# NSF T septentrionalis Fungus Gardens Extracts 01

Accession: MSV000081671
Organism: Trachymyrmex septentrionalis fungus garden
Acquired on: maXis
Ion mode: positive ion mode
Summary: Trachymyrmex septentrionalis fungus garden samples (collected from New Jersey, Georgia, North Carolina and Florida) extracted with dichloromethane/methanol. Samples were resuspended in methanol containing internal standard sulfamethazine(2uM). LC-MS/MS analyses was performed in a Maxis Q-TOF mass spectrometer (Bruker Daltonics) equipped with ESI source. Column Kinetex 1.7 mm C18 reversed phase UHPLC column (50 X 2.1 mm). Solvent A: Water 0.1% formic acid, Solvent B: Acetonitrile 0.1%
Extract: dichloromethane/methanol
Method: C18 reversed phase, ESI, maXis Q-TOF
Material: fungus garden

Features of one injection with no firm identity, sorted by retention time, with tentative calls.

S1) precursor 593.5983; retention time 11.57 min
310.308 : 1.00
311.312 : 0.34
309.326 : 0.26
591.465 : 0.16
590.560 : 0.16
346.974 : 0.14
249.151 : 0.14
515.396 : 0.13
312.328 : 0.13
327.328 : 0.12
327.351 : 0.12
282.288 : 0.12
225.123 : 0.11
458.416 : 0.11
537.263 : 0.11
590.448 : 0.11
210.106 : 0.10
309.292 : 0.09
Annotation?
Tentative composition C38H77N2O2+.

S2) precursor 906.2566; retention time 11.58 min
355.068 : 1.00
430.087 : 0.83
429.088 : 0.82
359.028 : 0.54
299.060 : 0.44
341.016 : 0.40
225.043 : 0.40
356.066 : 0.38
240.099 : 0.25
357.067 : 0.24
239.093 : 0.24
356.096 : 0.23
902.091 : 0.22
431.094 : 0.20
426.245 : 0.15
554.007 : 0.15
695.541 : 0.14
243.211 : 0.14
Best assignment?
Reads as siloxane background ion. This scan alone may not settle the call.

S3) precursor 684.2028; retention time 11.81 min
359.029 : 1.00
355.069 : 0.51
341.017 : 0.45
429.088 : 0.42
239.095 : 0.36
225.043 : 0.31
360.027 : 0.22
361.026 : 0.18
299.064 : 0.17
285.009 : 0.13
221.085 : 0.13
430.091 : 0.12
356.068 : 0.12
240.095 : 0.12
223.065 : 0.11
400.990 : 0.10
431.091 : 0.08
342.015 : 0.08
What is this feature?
Reads as siloxane background ion.

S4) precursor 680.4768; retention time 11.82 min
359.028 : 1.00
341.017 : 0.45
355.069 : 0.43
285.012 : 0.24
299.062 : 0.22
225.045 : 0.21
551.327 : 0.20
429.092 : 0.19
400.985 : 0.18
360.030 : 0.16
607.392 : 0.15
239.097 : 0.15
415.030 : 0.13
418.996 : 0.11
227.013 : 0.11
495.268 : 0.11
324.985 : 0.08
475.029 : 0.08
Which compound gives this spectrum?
Reads as siloxane background ion. This scan alone may not settle the call.

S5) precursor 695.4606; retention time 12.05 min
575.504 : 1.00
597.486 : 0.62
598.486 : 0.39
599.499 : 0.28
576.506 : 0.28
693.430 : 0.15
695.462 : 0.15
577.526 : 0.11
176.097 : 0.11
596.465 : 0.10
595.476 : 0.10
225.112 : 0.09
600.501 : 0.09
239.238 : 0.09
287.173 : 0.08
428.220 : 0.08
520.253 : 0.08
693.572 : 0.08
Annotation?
The ion is C37H69NaO8P+.

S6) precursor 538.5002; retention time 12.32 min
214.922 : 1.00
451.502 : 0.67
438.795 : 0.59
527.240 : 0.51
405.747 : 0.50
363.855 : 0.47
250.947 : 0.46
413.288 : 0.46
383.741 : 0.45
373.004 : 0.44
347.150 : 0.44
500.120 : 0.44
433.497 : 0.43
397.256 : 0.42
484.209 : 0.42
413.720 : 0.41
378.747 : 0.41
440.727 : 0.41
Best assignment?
Reads as inorganic or metal-containing ion.

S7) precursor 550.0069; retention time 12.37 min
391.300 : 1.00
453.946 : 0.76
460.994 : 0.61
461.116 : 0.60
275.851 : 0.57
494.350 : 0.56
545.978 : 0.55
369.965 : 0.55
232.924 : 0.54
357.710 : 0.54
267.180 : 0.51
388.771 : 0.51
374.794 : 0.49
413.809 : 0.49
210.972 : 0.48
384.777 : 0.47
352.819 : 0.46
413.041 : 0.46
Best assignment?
Reads as inorganic or metal-containing ion.
